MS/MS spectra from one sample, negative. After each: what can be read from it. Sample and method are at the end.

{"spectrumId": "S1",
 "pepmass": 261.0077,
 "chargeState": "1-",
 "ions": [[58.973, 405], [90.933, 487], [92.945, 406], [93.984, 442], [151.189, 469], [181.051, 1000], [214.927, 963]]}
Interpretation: Reads as inorganic or metal-containing ion. (p = 0.65) The spectrum may be mixed. Observed at 225 s. Collision energy 40.

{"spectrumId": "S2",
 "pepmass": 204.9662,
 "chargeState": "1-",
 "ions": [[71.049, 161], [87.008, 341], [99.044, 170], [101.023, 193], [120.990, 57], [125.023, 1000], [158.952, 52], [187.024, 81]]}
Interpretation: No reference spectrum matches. No formula scored well. The spectrum may be mixed. Observed at 226 s. Collision energy 40.

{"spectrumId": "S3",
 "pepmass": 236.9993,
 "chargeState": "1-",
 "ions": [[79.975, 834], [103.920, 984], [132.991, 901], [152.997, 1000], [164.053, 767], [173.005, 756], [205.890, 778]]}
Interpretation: Fragments: 152.997 C2H2F5O2-, 132.991 C2HF4O2-. Ion formula probably C6H3F6O3-. The spectrum may be mixed. Observed at 235 s. Collision energy 40.

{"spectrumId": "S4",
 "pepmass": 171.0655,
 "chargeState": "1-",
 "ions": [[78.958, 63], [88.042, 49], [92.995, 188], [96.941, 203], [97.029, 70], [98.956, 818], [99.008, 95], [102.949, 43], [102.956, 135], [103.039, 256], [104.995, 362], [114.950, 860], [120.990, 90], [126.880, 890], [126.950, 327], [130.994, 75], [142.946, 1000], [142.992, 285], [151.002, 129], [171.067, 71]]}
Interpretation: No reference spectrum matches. No formula scored well. The spectrum may be mixed. Observed at 236 s. Collision energy 40.

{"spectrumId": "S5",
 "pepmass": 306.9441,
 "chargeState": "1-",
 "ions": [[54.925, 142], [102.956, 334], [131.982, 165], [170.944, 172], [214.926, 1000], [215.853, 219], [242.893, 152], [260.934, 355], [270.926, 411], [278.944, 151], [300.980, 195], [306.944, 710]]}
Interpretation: Reads as inorganic or metal-containing ion. (p = 0.65) The spectrum may be mixed. Observed at 240 s. Collision energy 40.

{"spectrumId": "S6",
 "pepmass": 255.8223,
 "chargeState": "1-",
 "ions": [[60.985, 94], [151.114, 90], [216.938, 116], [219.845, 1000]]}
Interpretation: Reads as inorganic or metal-containing ion. (p = 0.65). Observed at 243 s. Collision energy 40.

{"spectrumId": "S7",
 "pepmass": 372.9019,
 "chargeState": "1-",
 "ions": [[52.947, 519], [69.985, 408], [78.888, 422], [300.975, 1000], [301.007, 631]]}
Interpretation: Reads as inorganic or metal-containing ion. (p = 0.65). Observed at 262 s. Collision energy 40.

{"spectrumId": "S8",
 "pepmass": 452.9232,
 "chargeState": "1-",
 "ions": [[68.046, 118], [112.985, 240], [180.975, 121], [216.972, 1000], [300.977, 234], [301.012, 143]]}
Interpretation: Reads as inorganic or metal-containing ion. (p = 0.65). Observed at 266 s. Collision energy 40.

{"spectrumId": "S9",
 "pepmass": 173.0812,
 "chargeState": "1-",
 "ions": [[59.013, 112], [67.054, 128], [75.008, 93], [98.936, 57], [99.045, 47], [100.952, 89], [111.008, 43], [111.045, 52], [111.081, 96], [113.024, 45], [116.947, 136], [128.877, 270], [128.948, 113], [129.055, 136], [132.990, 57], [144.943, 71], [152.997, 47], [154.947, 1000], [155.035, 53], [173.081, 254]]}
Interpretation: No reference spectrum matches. No formula scored well. The spectrum may be mixed. Observed at 272 s. Collision energy 40.

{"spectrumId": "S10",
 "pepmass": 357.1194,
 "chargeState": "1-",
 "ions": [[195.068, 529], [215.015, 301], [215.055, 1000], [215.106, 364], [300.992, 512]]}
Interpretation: Main product ions: 215.106 C14H15O2-, 215.055 C9H11O6-. Ion formula probably C16H21O9-. (p = 0.54). Observed at 280 s. Collision energy 40.

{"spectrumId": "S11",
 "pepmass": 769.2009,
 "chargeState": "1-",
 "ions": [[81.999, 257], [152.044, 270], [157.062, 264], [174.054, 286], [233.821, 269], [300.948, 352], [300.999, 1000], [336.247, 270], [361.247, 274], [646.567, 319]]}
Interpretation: Ion formula probably C28H40F3O21-. This ion alone may not settle the call. The spectrum may be mixed. Observed at 290 s. Collision energy 40.

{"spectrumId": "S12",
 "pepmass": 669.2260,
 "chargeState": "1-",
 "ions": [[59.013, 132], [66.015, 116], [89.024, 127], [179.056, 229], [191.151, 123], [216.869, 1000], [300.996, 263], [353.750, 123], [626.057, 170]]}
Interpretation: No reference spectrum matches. No formula scored well. Observed at 305 s. Collision energy 40.

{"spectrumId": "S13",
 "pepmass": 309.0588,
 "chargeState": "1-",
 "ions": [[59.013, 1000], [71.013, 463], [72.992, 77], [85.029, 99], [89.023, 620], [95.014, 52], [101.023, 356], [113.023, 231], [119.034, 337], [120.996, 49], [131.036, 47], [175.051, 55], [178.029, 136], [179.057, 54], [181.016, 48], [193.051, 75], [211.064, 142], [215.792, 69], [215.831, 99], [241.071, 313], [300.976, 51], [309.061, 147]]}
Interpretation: Ion formula probably C12H14NaO8-. This ion alone may not settle the call. (p = 0.77) The spectrum may be mixed. Observed at 309 s. Collision energy 40.

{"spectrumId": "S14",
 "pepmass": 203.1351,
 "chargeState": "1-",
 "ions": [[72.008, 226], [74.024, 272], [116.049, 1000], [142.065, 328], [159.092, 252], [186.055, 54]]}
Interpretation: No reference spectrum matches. No formula scored well. The spectrum may be mixed. Observed at 314 s. Collision energy 40.

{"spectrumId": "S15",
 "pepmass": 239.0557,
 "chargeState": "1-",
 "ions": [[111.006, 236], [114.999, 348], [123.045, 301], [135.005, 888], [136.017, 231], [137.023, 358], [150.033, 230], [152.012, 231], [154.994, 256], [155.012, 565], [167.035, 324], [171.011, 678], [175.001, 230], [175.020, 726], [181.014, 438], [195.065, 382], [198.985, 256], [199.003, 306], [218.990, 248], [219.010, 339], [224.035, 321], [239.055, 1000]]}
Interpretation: Fragments: 195.065 C10H11O4-, 181.014 C8H5O5-, 137.023 C7H5O3-. Ion formula probably C11H11O6-. The spectrum may be mixed. Observed at 315 s. Collision energy 40.

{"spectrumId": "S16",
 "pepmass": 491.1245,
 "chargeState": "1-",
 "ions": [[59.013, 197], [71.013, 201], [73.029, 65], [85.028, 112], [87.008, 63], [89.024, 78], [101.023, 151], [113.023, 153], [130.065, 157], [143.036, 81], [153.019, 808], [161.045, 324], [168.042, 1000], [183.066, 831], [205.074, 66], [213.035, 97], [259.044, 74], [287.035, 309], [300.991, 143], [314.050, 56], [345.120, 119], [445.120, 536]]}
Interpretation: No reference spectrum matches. Tentative formulas, best first: C21H23N4O8S- (score 0.24, explains 92%). The spectrum may be mixed. Observed at 315 s. Collision energy 40.

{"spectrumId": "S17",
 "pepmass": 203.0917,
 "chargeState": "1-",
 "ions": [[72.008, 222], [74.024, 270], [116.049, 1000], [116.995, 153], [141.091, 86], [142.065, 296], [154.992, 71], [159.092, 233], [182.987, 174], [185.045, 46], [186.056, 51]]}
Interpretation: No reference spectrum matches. No formula scored well. The spectrum may be mixed. Observed at 321 s. Collision energy 40.

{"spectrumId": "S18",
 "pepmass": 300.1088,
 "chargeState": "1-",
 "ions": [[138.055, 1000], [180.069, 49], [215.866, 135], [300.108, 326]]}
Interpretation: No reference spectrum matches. Tentative formulas, best first: C13H18NO7- (score 0.86, explains 46%). The first would be C13H19NO7 as [M-H]-. Precursor loses C6H10O5 to 138.055. Observed at 321 s. Collision energy 40.

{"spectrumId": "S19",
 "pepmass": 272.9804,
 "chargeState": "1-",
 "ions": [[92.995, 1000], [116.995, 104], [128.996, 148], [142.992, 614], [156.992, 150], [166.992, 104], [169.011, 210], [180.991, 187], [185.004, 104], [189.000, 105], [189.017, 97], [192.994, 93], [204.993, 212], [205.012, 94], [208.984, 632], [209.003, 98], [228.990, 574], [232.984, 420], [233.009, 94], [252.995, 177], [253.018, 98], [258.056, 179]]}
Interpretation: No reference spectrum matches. No formula scored well. Precursor loses CO2 to 228.990. The spectrum may be mixed. Observed at 326 s. Collision energy 40.

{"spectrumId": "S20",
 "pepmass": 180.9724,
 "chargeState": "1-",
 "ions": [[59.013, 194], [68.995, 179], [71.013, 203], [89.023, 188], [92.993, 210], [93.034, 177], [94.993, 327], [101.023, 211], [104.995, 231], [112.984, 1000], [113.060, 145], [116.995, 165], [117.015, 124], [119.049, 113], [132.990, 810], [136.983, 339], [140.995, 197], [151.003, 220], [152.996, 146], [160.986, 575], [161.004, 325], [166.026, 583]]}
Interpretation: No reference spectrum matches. No formula scored well. Precursor loses CO2 to 136.983. The spectrum may be mixed. Observed at 326 s. Collision energy 40.

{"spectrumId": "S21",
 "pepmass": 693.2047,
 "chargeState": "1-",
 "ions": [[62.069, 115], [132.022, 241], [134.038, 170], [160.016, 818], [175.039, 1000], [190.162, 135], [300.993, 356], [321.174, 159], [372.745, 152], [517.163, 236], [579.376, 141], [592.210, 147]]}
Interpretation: Ion formula probably C32H37O17-. Likely class: Cinnamic acids and derivatives. (p = 0.88). Observed at 332 s. Collision energy 40.

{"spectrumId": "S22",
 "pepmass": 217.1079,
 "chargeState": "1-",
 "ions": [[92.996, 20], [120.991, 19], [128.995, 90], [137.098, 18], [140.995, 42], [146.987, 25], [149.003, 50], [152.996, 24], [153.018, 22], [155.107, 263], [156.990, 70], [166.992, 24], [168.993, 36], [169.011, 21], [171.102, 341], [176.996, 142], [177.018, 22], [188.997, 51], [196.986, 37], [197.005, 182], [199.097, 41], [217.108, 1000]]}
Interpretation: Assigned ions: 171.102 C9H15O3-, 155.107 C9H15O2-. The ion is C10H17O5-. Observed at 342 s. Collision energy 40.

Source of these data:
Organism or sample type: Triticum aestivum
Acquired on: Thermo Q Exactive HF-X Orbitrap
Study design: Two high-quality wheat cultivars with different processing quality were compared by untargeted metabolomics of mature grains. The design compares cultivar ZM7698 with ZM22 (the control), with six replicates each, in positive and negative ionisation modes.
Material: grain
Strain: Zhengmai 7698
Method: negative polarity, C18
Extract: 80% methanol
Sample metadata: sample source: wheat grains
Data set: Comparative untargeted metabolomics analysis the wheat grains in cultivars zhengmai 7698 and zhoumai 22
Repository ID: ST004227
